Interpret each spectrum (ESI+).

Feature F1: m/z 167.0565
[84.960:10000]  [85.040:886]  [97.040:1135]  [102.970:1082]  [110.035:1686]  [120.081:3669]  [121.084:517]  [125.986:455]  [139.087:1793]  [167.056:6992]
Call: Ion formula probably C6H7N4O2+. Much of the strong signal is not assigned to this ion. Retention 1.0 min.

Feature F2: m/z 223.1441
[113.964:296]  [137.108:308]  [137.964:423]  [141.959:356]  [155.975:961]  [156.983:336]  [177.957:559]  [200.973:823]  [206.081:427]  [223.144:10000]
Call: Ion formula probably C12H19N2O2+. This scan alone may not settle the call. Retention 0.9 min.

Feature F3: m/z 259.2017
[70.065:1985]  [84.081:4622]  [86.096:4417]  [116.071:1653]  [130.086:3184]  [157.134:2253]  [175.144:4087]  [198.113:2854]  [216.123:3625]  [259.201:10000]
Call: Likely formula C13H26N2O3 ([M+H]+, ion C13H27N2O3+). Estimated probability 0.82. Retention 0.9 min.
Assigned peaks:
- m/z 259.201 C13H27N2O3+ precursor
- m/z 175.144 C8H19N2O2+ loss of C5H8O
- m/z 157.134 C8H17N2O+
- m/z 130.086 C6H12NO2+
- m/z 116.071 C5H10NO2+
- m/z 86.096 C5H12N+
- m/z 84.081 C5H10N+
- m/z 70.065 C4H8N+

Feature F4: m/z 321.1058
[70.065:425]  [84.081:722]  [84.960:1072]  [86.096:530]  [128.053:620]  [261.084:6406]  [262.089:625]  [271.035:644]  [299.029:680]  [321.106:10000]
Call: Ion formula probably C13H18N2NaO6+. Another ion of the same compound would help confirm this. Estimated probability 0.66. Retention 0.9 min.
Assigned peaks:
- m/z 321.106 C13H18N2NaO6+ precursor
- m/z 261.084 C11H14N2NaO4+ loss of C2H4O2
- m/z 86.096 C5H12N+
- m/z 84.081 C5H10N+
- m/z 70.065 C4H8N+

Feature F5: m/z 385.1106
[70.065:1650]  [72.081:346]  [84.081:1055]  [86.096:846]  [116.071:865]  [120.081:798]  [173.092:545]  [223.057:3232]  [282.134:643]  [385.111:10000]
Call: Neutral losses: C6H10O5 to 223.057. Small ions: 173.092 C7H13N2O3+, 120.081 C8H10N+, 116.071 C5H10NO2+, 86.096 C5H12N+, 84.081 C5H10N+, 72.081 C4H10N+, 70.065 C4H8N+. Possible markers: 120.081 (phenylalanine immonium), 86.096 (leucine or isoleucine immonium), 84.081 (lysine or pipecolate immonium). No formula scored well. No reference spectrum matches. Retention 1.0 min.

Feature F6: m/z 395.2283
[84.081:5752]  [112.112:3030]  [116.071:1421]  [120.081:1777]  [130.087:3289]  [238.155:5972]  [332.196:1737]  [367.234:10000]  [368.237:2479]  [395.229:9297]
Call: Likely formula C19H30N4O5 ([M+H]+, ion C19H31N4O5+). Estimated probability 0.75. Retention 1.1 min.
Assigned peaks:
- m/z 395.229 C19H31N4O5+ precursor
- m/z 367.234 C18H31N4O4+ loss of CO
- m/z 332.196 C18H26N3O3+ loss of CH5NO2
- m/z 238.155 C12H20N3O2+
- m/z 130.087 C6H12NO2+
- m/z 120.081 C8H10N+
- m/z 116.071 C5H10NO2+
- m/z 112.112 C7H14N+
- m/z 84.081 C5H10N+

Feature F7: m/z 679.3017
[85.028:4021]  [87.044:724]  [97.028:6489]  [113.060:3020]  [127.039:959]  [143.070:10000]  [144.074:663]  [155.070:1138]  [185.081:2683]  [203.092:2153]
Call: Ion formula probably C27H51O19+. Another ion of the same compound would help confirm this. Estimated probability 0.78. Retention 0.9 min.
Assigned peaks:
- m/z 203.092 C9H15O5+
- m/z 185.081 C9H13O4+
- m/z 155.070 C8H11O3+
- m/z 143.070 C7H11O3+
- m/z 127.039 C6H7O3+
- m/z 113.060 C6H9O2+
- m/z 97.028 C5H5O2+
- m/z 87.044 C4H7O2+
- m/z 85.028 C4H5O2+

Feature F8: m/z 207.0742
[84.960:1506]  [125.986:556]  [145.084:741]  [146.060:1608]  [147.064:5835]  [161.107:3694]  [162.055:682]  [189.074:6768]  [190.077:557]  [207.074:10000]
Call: No formula scored well. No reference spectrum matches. Retention 1.0 min.

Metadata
Organism or sample type: Homo sapiens
Mass spectrometer: Q Exactive
Preparation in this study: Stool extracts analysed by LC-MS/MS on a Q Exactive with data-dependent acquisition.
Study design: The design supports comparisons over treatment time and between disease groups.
Clinical group: Crohn's disease
Time: week 3
Material: feces
Data set: Untargeted Metabolomics Samples UCSD
MassIVE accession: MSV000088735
